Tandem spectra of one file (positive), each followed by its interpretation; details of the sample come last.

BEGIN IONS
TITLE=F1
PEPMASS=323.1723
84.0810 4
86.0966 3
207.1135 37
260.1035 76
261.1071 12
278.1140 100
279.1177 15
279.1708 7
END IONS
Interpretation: Losses from the precursor: C2H7N to 278.1140. Tentative formulas, best first: C15H23N4O4+, score 0.14.

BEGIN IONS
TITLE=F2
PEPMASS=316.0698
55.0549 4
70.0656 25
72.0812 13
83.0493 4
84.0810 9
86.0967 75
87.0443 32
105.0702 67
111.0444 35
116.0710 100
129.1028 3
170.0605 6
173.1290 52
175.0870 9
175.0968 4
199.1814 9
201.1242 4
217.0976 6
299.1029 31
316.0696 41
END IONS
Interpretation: Ion C13H15KN3O4+, likely [M+K]+ of C13H15N3O4; structure open. This ion alone may not settle the call. (p = 0.72).
Peak assignments: 70.0656: C4H8N+; 72.0812: C4H10N+; 83.0493: C5H7O+; 84.0810: C5H10N+; 86.0967: C5H12N+; 87.0443: C4H7O2+; 105.0702: C8H9+; 111.0444: C6H7O2+; 116.0710: C5H10NO2+; 170.0605: C11H8NO+; 175.0870: C10H11N2O+; 217.0976: C12H13N2O2+; 316.0696: C13H15KN3O4+ (precursor)

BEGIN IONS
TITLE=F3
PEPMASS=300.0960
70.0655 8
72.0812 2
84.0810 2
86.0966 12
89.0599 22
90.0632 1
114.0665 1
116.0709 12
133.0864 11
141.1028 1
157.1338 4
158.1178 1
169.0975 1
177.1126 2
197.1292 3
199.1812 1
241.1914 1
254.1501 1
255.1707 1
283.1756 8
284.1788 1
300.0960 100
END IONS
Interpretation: Ion C13H15N3NaO4+, likely [M+Na]+ of C13H15N3O4; structure open. This ion alone may not settle the call. (p = 0.76).
Peak assignments: 70.0655: C4H8N+; 72.0812: C4H10N+; 84.0810: C5H10N+; 86.0966: C5H12N+; 89.0599: C4H9O2+; 114.0665: C4H8N3O+; 116.0709: C5H10NO2+; 141.1028: C7H13N2O+; 169.0975: C8H13N2O2+; 300.0960: C13H15N3NaO4+ (precursor)

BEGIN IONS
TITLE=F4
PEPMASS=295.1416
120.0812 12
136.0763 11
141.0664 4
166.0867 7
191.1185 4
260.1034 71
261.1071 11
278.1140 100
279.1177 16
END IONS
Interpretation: Ion C13H19N4O4+, likely [M+NH4]+ of C13H15N3O4; structure open. (p = 0.81).
Peak assignments: 120.0812: C8H10N+; 136.0763: C8H10NO+; 141.0664: C6H9N2O2+; 166.0867: C9H12NO2+; 260.1034: C13H14N3O3+; 278.1140: C13H16N3O4+

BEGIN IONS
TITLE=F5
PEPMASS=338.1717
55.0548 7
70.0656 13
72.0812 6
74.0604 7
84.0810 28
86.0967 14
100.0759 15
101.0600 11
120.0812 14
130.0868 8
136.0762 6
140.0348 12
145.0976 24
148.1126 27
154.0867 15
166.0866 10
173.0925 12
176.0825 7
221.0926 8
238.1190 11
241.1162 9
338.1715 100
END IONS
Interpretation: Best ion formula, uncertain: C16H24N3O5+. This spectrum alone may not be enough to confirm it. (p = 0.72).
Peak assignments: 55.0548: C4H7+; 70.0656: C4H8N+; 72.0812: C4H10N+; 74.0604: C3H8NO+; 84.0810: C5H10N+; 86.0967: C5H12N+; 100.0759: C5H10NO+; 101.0600: C5H9O2+; 120.0812: C8H10N+; 130.0868: C6H12NO2+; 136.0762: C8H10NO+; 140.0348: C6H6NO3+; 145.0976: C6H13N2O2+; 148.1126: C10H14N+; 154.0867: C8H12NO2+; 166.0866: C9H12NO2+; 173.0925: C7H13N2O3+; 176.0825: C9H10N3O+; 221.0926: C11H13N2O3+; 238.1190: C11H16N3O3+; 338.1715: C16H24N3O5+ (precursor)

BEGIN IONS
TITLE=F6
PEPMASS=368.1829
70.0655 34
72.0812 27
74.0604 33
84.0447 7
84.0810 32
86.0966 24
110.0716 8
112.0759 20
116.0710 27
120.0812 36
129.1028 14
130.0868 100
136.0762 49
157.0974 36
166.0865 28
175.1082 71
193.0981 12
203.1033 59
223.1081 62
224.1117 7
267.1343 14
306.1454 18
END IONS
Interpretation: Tentatively Thr-Thr-Phe, CC(O)C(N)C(=O)NC(C(=O)NC(Cc1ccccc1)C(=O)O)C(C)O or a related isomer (C17H25N3O6, [M+H]+). (p = 0.66).
Peak assignments: 70.0655: C4H8N+; 72.0812: C4H10N+; 74.0604: C3H8NO+; 84.0447: C4H6NO+; 84.0810: C5H10N+; 86.0966: C5H12N+; 110.0716: C5H8N3+; 112.0759: C6H10NO+; 116.0710: C5H10NO2+; 120.0812: C8H10N+; 129.1028: C6H13N2O+; 130.0868: C6H12NO2+; 136.0762: C8H10NO+; 157.0974: C7H13N2O2+; 166.0865: C9H12NO2+; 175.1082: C7H15N2O3+; 193.0981: C10H13N2O2+; 203.1033: C8H15N2O4+; 223.1081: C11H15N2O3+; 267.1343: C13H19N2O4+; 306.1454: C15H20N3O4+
Structure candidates for C17H25N3O6 [M+H]+, most likely first: Thr-Thr-Phe, CC(O)C(N)C(=O)NC(C(=O)NC(Cc1ccccc1)C(=O)O)C(C)O: 66%; something else: 34%

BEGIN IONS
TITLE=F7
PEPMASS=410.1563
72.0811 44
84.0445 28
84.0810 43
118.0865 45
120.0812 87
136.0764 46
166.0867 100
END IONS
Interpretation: Tentatively Glu-Asp-Phe, NC(CCC(=O)O)C(=O)NC(CC(=O)O)C(=O)NC(Cc1ccccc1)C(=O)O or a related isomer (C18H23N3O8, [M+H]+). Class: Polypeptides. (p = 0.70).
Peak assignments: 72.0811: C4H10N+; 84.0445: C4H6NO+; 84.0810: C5H10N+; 118.0865: C5H12NO2+; 120.0812: C8H10N+; 136.0764: C8H10NO+; 166.0867: C9H12NO2+
Structure candidates for C18H23N3O8 [M+H]+, most likely first: Glu-Asp-Phe, NC(CCC(=O)O)C(=O)NC(CC(=O)O)C(=O)NC(Cc1ccccc1)C(=O)O: 70%; something else: 30%

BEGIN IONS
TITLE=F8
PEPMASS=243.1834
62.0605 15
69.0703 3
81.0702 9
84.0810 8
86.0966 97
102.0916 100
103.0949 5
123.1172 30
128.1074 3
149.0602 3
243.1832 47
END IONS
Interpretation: Small ions: 123.1172 C9H15+, 102.0916 C5H12NO+, 86.0966 C5H12N+, 84.0810 C5H10N+, 81.0702 C6H9+, 62.0605 C2H8NO+. Possible markers: 86.0966 (leucine or isoleucine immonium).
